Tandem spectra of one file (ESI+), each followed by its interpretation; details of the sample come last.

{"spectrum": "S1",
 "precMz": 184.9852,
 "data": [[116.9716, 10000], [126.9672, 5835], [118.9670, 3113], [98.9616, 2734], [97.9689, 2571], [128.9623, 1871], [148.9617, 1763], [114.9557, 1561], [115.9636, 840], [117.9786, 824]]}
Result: Reads as inorganic or metal-containing ion. tR 12.2 min.

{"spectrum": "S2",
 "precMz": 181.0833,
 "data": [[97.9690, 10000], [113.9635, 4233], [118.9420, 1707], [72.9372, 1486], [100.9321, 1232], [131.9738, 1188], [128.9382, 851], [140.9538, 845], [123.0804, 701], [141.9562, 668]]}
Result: Reads as inorganic or metal-containing ion. tR 12.4 min.

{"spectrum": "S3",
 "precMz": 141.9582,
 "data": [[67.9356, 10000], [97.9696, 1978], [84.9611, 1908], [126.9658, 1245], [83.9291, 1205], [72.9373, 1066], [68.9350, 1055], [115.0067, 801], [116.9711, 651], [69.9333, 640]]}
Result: Reads as inorganic or metal-containing ion. tR 12.3 min.

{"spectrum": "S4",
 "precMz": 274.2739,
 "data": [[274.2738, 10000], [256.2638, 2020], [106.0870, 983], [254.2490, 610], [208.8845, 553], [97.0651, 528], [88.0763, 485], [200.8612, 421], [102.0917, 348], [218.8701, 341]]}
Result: Ion formula C16H36NO2+; adduct and structure open. tR 12.2 min.

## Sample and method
MS platform: maXis
This injection: run type: blank; method: RP-HPLC C18, LC-MS/MS, maXis
Project: HE test - plasma - untargeted MS
MassIVE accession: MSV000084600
